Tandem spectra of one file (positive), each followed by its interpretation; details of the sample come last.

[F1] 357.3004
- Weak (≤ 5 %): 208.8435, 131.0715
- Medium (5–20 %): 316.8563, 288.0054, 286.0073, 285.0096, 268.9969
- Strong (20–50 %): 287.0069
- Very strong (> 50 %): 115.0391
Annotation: C21H41O4+; most likely C21H40O4 as [M+H]+. No structure assigned. Likely class: Fatty Acyls. Confidence 0.72. Elutes at 2131 s.
Peak formulas, by exact mass: m/z 115.0391 C5H7O3+

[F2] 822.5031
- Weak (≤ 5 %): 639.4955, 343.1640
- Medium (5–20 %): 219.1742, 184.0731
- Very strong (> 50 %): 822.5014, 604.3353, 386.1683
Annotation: Tentative composition C48H69N3NaO7+. Likely class: Benzene and substituted derivatives. Confidence 0.66. Elutes at 2129 s.
Ranked candidates for C48H69N3O7 [M+Na]+: CC(C)(C)c1cc(Cn2c(=O)n(Cc3cc(C(C)(C)C)c(O)c(C(C)(C)C)c3)c(=O)n(Cc3cc(C(C)(C)C)c(O)c(C(C)(C)CO)c3)c2=O)cc(C(C)(C)C)c1O (in silico) 6%; CC(C)(C)c1cc(Cn2c(=O)n(Cc3cc(C(C)(C)C)c(O)c(C(C)(C)C)c3)c(=O)n(Cc3cc(C(C)(C)C)c(O)c(C(C)(C)C)c3O)c2=O)cc(C(C)(C)C)c1O (in silico) 5%; CC(C)(C)c1cc(Cn2c(=O)n(Cc3cc(C(C)(C)C)c(O)c(C(C)(C)C)c3)c(=O)n(C(O)c3cc(C(C)(C)C)c(O)c(C(C)(C)C)c3)c2=O)cc(C(C)(C)C)c1O (in silico) 4%; none of these 85%
Peak formulas, by exact mass: m/z 822.5014 C48H69N3NaO7+ (precursor); m/z 604.3353 C33H47N3NaO6+; m/z 386.1683 C18H25N3NaO5+; m/z 219.1742 C15H23O+; m/z 184.0731 C10H11NNaO+

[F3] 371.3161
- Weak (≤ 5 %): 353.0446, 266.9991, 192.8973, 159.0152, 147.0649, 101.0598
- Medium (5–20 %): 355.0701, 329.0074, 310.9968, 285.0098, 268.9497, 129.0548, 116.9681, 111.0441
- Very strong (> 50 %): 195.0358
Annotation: Tentative composition C22H43O4+. Some main peaks are unassigned, so the spectrum may be mixed. Elutes at 2172 s.

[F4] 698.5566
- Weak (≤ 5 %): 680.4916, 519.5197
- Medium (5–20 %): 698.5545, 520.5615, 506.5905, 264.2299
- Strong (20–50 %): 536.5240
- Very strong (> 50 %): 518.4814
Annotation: The ion is C40H76NO8+. This scan alone may not settle the call. Elutes at 2154 s.

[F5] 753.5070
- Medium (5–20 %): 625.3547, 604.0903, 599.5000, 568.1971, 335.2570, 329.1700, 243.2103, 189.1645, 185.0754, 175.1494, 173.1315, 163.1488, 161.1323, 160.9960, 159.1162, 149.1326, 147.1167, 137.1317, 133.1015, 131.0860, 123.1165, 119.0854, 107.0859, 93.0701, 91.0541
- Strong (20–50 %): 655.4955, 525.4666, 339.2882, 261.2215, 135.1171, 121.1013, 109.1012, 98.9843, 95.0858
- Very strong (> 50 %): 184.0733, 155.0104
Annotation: Formula candidates: C42H74O9P+ (score 0.55, explains 92%). The first would be C42H73O9P as [M+H]+. Assuming C42H74O9P+: fragments: 655.4955 C41H67O6+, 525.4666 C36H61O2+, 339.2882 C21H39O3+, 335.2570 C21H35O3+, 261.2215 C18H29O+, 243.2103 C18H27+, 189.1645 C14H21+, 163.1488 C12H19+, 161.1323 C12H17+, 159.1162 C12H15+, 155.0104 C3H8O5P+, 149.1326 C11H17+, 147.1167 C11H15+, 137.1317 C10H17+, 135.1171 C10H15+, 133.1015 C10H13+, 131.0860 C10H11+, 123.1165 C9H15+, 121.1013 C9H13+, 119.0854 C9H11+, 109.1012 C8H13+, 107.0859 C8H11+, 98.9843 H4O4P+, 95.0858 C7H11+, 93.0701 C7H9+, 91.0541 C7H7+. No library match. Elutes at 2171 s.

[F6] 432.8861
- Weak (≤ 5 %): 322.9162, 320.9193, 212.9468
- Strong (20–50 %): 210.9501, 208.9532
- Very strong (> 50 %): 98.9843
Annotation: Likely inorganic or metal-containing ion. Confidence 0.80. Elutes at 2169 s.

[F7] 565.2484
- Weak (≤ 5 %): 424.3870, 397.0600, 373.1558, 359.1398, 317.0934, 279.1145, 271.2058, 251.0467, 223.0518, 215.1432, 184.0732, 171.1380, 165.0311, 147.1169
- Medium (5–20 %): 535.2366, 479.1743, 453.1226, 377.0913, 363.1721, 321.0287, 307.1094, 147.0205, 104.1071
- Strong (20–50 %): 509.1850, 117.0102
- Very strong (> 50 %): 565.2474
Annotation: Precursor loses CH2O to 535.2366, C4H8 to 509.1850. Low-mass fragments fit 171.1380 C10H19O2+, 147.1169 C11H15+, 104.1071 C5H14NO+. No formula scored well. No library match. Elutes at 2148 s.

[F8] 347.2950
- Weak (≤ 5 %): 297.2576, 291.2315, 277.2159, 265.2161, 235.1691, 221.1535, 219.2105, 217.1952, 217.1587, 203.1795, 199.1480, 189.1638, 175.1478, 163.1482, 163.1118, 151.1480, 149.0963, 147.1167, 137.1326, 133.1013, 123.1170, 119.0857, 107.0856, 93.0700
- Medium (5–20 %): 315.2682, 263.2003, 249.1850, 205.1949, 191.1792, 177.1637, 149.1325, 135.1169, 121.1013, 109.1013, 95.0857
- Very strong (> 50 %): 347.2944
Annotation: Tentatively the lipid FA 22:4 methyl ester (C23H38O2, [M+H]+). Confidence 0.60. Elutes at 2143 s.
Peak formulas, by exact mass: m/z 347.2944 C23H39O2+ (precursor); m/z 315.2682 C22H35O+; m/z 297.2576 C22H33+; m/z 291.2315 C19H31O2+; m/z 277.2159 C18H29O2+; m/z 265.2161 C17H29O2+; m/z 263.2003 C17H27O2+; m/z 249.1850 C16H25O2+; m/z 235.1691 C15H23O2+; m/z 221.1535 C14H21O2+; m/z 219.2105 C16H27+; m/z 217.1952 C16H25+; m/z 217.1587 C15H21O+; m/z 205.1949 C15H25+; m/z 203.1795 C15H23+; m/z 191.1792 C14H23+; m/z 189.1638 C14H21+; m/z 177.1637 C13H21+; m/z 175.1478 C13H19+; m/z 163.1482 C12H19+; m/z 163.1118 C11H15O+; m/z 151.1480 C11H19+; m/z 149.1325 C11H17+; m/z 149.0963 C10H13O+; m/z 147.1167 C11H15+; m/z 137.1326 C10H17+; m/z 135.1169 C10H15+; m/z 133.1013 C10H13+; m/z 123.1170 C9H15+; m/z 121.1013 C9H13+; m/z 119.0857 C9H11+; m/z 109.1013 C8H13+; m/z 107.0856 C8H11+; m/z 95.0857 C7H11+; m/z 93.0700 C7H9+

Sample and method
Organism or sample type: Homo sapiens
MS platform: LTQ Orbitrap Velos
Study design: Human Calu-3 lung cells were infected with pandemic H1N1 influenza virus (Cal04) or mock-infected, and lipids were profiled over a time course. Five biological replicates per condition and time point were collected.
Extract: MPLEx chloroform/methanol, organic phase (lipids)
Strain: Calu-3
Time: 36 h
Method: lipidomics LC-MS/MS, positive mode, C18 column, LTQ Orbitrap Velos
Treatment: mock infection
Material: cultured lung cells, lipid extract
Project: Human Calu-3 cell lipidome response to H1N1
